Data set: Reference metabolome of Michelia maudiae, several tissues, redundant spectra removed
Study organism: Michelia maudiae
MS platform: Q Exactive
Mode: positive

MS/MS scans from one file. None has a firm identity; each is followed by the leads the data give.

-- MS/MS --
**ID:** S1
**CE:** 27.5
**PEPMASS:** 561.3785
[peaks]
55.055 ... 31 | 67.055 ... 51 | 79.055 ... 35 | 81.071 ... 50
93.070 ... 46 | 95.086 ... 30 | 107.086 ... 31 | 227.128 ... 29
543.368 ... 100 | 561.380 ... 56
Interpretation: Neutral losses: H2O to 543.368. Likely formula C33H52O7 ([M+H]+, ion C33H53O7+). Confidence 0.74.

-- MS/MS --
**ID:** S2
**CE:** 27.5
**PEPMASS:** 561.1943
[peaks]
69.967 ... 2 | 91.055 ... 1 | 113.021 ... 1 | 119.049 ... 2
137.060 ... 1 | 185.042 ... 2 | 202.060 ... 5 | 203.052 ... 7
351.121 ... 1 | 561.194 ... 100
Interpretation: [M+Na]+ of C26H34O12; a weak lead is COc1cc(C(OC2OC(CO)C(O)C(O)C2O)C(CO)Oc2ccc(C=CCO)cc2OC)ccc1O or something close to it. Class: Organooxygen compounds. Confidence 0.52.
Possible structures for C26H34O12 [M+Na]+ (probability): COc1cc(C(OC2OC(CO)C(O)C(O)C2O)C(CO)Oc2ccc(C=CCO)cc2OC)ccc1O (0.23) | COc1ccc(C(OC2OC(CO)C(O)C(O)C2O)C(CO)Oc2ccc(C=CCO)cc2OC)cc1O (0.10) | Citrusin A, COc1cc(C=CCO)ccc1OC(CO)C(O)c1ccc(OC2OC(CO)C(O)C(O)C2O)c(OC)c1 (0.06) | COc1cc(C(O)C(COC2OC(CO)C(O)C(O)C2O)Oc2ccc(C=CCO)cc2OC)ccc1O (0.05) | other (0.56)

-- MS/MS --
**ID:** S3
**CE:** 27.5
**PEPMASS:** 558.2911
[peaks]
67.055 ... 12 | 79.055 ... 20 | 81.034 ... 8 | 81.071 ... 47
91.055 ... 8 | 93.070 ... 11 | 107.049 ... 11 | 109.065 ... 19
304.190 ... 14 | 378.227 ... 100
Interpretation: Neutral losses: C6H12O6 to 378.227. Likely formula C27H43NO11 ([M+H]+, ion C27H44NO11+). Confidence 0.82.

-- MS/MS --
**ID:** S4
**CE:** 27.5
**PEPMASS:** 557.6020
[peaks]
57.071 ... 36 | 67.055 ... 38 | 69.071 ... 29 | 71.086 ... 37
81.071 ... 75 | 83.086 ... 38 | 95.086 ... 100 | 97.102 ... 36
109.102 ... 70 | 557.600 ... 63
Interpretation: Tentative composition C40H77+. Confidence 0.87.

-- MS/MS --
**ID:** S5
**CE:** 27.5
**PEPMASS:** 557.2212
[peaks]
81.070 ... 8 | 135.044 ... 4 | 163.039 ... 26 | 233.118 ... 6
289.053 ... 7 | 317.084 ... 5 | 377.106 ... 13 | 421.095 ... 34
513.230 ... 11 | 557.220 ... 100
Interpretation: By mass alone: 81.070 C6H9+. Ranked ion formulas (unconfirmed): C24H38NaO13+ 0.31. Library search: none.

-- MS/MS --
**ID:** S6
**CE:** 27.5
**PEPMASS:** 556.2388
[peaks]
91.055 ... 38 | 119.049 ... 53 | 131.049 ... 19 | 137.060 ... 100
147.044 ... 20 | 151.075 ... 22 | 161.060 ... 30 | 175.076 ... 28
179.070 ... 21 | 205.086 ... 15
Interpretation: [M+NH4]+ of C26H34O12; a weak lead is COc1cc(C(OC2OC(CO)C(O)C(O)C2O)C(CO)Oc2ccc(C=CCO)cc2OC)ccc1O or something close to it. Confidence 0.52.
Possible structures for C26H34O12 [M+NH4]+ (probability): Citrusin A, COc1cc(C=CCO)ccc1OC(CO)C(O)c1ccc(OC2OC(CO)C(O)C(O)C2O)c(OC)c1 (0.30) | COc1ccc(C(OC2OC(CO)C(O)C(O)C2O)C(CO)Oc2ccc(C=CCO)cc2OC)cc1O (0.13) | COc1cc(C(OC2OC(CO)C(O)C(O)C2O)C(CO)Oc2ccc(C=CCO)cc2OC)ccc1O (0.11) | COc1cc(C(O)C(CO)Oc2ccc(C=CCOC3OC(CO)C(O)C(O)C3O)cc2OC)ccc1O (0.07) | COc1cc(C(O)C(COC2OC(CO)C(O)C(O)C2O)Oc2ccc(C=CCO)cc2OC)ccc1O (0.07) | other (0.32)

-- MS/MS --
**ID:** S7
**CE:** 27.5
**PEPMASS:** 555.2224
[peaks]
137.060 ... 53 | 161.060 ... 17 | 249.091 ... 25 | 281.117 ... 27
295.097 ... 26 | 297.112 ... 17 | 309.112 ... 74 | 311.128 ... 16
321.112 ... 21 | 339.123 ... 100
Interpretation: Ranked ion formulas (unconfirmed): C30H35O10+ 0.89. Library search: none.

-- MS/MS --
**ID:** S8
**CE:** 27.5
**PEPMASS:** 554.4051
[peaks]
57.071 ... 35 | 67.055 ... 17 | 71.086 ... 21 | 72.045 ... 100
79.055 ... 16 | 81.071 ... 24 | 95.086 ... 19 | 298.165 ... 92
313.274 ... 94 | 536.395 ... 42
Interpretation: Neutral losses: H2O to 536.395. Tentative composition C31H56NO7+. Confidence 0.85.

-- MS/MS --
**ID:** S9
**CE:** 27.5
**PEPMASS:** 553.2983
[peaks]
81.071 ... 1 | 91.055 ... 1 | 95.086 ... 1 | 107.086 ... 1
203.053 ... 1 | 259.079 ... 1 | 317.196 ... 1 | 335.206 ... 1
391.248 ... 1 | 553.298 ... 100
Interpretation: Likely formula C27H46O10 ([M+Na]+, ion C27H46NaO10+). Confidence 0.87.

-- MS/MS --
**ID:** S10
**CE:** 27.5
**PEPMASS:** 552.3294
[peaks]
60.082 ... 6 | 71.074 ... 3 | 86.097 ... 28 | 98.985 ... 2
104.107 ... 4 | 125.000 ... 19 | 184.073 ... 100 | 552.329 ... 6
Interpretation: A weak lead: LPC 18:2;O2, C26H50NO9P, [M+H]+. Confidence 0.89.

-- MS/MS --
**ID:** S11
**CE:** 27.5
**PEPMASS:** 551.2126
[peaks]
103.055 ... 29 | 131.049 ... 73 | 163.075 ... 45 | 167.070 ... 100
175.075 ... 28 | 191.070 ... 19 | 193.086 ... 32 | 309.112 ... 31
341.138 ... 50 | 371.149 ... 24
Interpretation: Neutral losses: C6H12O6 to 371.149. Likely formula C27H34O12 ([M+H]+, ion C27H35O12+). Confidence 0.82.
Possible structures (probability): Scorzonoside, COc1cc(C2Oc3c(OC)cc(C=CCO)cc3C2CO)cc(OC)c1OC1OC(CO)C(O)C(O)C1O as [M+H]+ (0.11) | COc1cc(C=CCO)ccc1OC(CO)C(OC1OC(CO)C(O)C(O)C1O)c1cc(OC)c(O)c(OC)c1 as [M+H-H2O]+ (0.10) | COc1cc(C2Oc3c(OC)cc(C=CCOC4OC(CO)C(O)C(O)C4O)cc3C2CO)cc(OC)c1O as [M+H]+ (in silico) (0.10) | COc1cc(C2Oc3c(OC)cc(C=CCO)cc3C2COC2OC(CO)C(O)C(O)C2O)cc(OC)c1O as [M+H]+ (0.04) | COc1cc(C2Oc3ccc(C=CCO)c(OC)c3C2CO)cc(OC)c1OC1OC(CO)C(O)C(O)C1O as [M+H]+ (0.04) | other (0.61)

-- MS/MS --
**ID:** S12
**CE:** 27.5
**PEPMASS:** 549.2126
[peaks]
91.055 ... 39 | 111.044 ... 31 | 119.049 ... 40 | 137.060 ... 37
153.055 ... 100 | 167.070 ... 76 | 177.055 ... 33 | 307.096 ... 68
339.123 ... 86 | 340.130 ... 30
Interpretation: Tentative composition C31H33O9+. Confidence 0.74.

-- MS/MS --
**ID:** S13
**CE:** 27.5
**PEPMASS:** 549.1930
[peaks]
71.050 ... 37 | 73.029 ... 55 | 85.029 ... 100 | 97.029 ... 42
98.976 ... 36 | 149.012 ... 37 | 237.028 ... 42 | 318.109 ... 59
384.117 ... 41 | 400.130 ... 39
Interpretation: By mass alone: 97.029 C5H5O2+, 85.029 C4H5O2+. No formula scored well. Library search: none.

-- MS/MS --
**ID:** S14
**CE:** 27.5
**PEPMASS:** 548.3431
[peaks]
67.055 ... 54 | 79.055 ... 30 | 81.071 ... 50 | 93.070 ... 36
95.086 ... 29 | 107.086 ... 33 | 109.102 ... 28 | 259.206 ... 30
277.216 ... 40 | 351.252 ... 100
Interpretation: A weak lead: MGMG 18:3;O, C27H46O10, [M+NH4]+. Confidence 0.55.

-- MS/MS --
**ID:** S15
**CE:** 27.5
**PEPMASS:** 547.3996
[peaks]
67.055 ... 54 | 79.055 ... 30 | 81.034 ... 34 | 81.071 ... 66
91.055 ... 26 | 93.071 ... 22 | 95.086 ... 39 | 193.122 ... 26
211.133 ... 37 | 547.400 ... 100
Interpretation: Tentative composition C33H55O6+. Confidence 0.85.

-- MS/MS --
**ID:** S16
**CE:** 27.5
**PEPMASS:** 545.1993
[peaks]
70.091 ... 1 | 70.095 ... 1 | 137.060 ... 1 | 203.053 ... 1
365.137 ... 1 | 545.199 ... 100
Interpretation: Neutral losses: C6H12O6 to 365.137. Likely formula C26H34O11 ([M+Na]+, ion C26H34NaO11+). Confidence 0.83.
Possible structures for C26H34O11 [M+Na]+ (probability): COc1ccc(C2OCC(C(OC3OC(CO)C(O)C(O)C3O)c3ccc(OC)c(O)c3)C2C)cc1O (in silico) (0.10) | other (0.90)

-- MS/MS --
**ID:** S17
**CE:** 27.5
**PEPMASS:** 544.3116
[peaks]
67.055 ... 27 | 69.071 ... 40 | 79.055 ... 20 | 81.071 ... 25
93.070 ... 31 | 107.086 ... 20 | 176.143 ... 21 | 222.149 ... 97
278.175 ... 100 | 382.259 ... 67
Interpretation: Neutral losses: C6H10O5 to 382.259. Tentative composition C27H46NO10+. Confidence 0.83.

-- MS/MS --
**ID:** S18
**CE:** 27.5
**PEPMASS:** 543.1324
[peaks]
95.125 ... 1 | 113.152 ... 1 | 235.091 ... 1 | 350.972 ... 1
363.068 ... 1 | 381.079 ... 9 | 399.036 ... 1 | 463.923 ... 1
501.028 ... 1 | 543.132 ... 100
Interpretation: Neutral losses: C6H10O5 to 381.079, C6H12O6 to 363.068. Tentative composition C21H28NaO15+. Confidence 0.81.

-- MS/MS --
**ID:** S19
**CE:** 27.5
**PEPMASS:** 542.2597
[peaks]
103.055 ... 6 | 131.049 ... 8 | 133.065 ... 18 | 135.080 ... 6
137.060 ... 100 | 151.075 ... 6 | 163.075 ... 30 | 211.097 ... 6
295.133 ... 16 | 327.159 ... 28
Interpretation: [M+NH4]+ of C26H36O11; a weak lead is Secoisolariciresinol monoglucoside, COc1cc(CC(CO)C(COC2OC(CO)C(O)C(O)C2O)Cc2ccc(O)c(OC)c2)ccc1O or something close to it. Class: Lignan glycosides. Confidence 0.51.
Possible structures for C26H36O11 [M+NH4]+ (probability): Secoisolariciresinol monoglucoside, COc1cc(CC(CO)C(COC2OC(CO)C(O)C(O)C2O)Cc2ccc(O)c(OC)c2)ccc1O (0.22) | COc1cc(CC(CO)C(CO)Cc2ccc(OC3OC(CO)C(O)C(O)C3O)c(OC)c2)ccc1O (0.03) | other (0.75)

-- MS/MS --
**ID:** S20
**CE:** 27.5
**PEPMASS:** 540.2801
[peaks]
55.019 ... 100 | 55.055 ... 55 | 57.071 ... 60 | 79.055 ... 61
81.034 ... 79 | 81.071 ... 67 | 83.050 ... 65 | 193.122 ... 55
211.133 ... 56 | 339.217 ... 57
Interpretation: Tentative composition C27H42NO10+. Confidence 0.55.

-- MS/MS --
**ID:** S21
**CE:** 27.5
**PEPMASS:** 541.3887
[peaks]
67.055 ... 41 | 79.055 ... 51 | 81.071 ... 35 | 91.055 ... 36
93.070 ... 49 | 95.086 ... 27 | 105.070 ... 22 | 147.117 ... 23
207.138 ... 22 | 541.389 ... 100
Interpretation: Tentative composition C34H53O5+.

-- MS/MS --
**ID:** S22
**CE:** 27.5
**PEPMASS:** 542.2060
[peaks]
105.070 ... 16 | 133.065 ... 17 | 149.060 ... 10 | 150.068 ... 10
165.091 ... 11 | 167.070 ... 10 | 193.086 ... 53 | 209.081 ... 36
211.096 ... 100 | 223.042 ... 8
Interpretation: Tentative composition C25H36NO10S+. Confidence 0.81.

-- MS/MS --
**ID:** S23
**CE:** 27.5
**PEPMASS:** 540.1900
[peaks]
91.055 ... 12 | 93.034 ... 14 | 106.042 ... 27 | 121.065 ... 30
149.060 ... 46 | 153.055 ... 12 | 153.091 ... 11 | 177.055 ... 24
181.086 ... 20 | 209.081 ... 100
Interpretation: By mass alone: 121.065 C8H9O+, 93.034 C6H5O+, 91.055 C7H7+. Ranked ion formulas (unconfirmed): C19H35NNaO15+ 0.18. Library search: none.

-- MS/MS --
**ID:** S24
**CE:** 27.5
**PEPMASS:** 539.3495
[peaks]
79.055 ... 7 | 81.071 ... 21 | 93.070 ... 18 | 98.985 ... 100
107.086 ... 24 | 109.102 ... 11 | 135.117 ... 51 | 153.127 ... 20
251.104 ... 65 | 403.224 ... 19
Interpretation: By mass alone: 135.117 C10H15+, 107.086 C8H11+, 81.071 C6H9+. Ranked ion formulas (unconfirmed): C30H52O6P+ 0.70. Top candidate: [M+H]+ of C30H51O6P. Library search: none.

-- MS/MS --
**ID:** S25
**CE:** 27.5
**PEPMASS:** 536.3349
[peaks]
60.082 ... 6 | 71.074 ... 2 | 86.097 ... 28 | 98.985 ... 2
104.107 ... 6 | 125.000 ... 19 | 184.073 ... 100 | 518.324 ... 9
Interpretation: Likely formula C26H50NO8P ([M+H]+, ion C26H51NO8P+). Class: Glycerophospholipids. Confidence 0.97.

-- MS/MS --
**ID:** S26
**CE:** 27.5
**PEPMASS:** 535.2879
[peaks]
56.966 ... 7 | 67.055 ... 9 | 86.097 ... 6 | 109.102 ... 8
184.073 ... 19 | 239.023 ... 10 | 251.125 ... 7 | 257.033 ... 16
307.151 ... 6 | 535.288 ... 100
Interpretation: By mass alone: 109.102 C8H13+, 86.097 C5H12N+. No formula scored well. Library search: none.

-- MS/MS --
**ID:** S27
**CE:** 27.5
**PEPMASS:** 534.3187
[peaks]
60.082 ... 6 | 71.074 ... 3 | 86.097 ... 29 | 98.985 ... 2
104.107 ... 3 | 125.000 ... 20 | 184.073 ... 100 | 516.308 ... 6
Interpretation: Probably PC 18:2, C26H48NO8P, as [M+H]+. Confidence 0.72.

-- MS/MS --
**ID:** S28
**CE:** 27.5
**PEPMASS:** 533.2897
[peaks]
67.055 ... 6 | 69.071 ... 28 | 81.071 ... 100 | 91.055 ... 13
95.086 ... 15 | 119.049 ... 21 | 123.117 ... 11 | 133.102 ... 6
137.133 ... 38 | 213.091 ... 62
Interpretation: By mass alone: 137.133 C10H17+, 95.086 C7H11+, 81.071 C6H9+. Ranked ion formulas (unconfirmed): C33H41O6+ 0.65. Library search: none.

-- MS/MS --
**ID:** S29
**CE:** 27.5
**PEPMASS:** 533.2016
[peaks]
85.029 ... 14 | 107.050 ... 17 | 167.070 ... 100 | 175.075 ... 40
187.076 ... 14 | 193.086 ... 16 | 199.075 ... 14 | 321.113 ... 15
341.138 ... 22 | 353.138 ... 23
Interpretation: Neutral losses: C6H12O6 to 353.138. [M+H-H2O]+ of C27H34O12; a weak lead is COc1cc(C2Oc3c(OC)cc(C=CCO)cc3C2COC2OC(CO)C(O)C(O)C2O)cc(OC)c1O or something close to it. Class: 2-arylbenzofuran flavonoids. Confidence 0.51.

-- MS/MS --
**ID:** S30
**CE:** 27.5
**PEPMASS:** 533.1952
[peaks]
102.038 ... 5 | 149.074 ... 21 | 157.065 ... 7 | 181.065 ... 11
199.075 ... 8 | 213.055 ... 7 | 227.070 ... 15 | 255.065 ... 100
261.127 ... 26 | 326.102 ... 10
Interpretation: Ranked ion formulas (unconfirmed): C26H33N2O8S+ 0.66. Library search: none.

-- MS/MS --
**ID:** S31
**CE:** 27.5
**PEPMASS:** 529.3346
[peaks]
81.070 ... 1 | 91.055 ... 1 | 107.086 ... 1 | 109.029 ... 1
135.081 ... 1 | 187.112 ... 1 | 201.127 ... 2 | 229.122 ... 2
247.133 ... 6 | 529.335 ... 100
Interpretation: By mass alone: 135.081 C9H11O+, 109.029 C6H5O2+, 81.070 C6H9+. Ranked ion formulas (unconfirmed): C26H50NaO9+ 0.62. Top candidate: [M+Na]+ of C26H50O9. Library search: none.

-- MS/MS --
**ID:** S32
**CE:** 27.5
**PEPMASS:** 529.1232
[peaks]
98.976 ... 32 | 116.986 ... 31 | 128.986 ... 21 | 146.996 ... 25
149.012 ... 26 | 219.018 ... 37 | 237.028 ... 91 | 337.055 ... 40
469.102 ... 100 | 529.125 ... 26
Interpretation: Neutral losses: C2H4O2 to 469.102. No formula scored well. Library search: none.

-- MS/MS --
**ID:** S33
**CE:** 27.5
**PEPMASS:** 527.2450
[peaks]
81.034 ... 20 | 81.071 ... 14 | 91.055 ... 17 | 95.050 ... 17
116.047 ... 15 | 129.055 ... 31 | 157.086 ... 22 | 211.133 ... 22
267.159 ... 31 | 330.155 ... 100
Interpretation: By mass alone: 157.086 C8H13O3+, 129.055 C6H9O3+, 81.034 C5H5O+. Ranked ion formulas (unconfirmed): C21H39N2O13+ 0.43. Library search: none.

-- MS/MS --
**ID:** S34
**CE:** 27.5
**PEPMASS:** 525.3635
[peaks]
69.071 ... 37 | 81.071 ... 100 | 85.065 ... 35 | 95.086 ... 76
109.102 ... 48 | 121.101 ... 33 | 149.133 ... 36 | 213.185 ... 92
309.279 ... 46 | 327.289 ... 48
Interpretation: By mass alone: 109.102 C8H13+, 95.086 C7H11+, 81.071 C6H9+. Ranked ion formulas (unconfirmed): C26H53O10+ 0.79. Top candidate: [M+H]+ of C26H52O10. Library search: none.
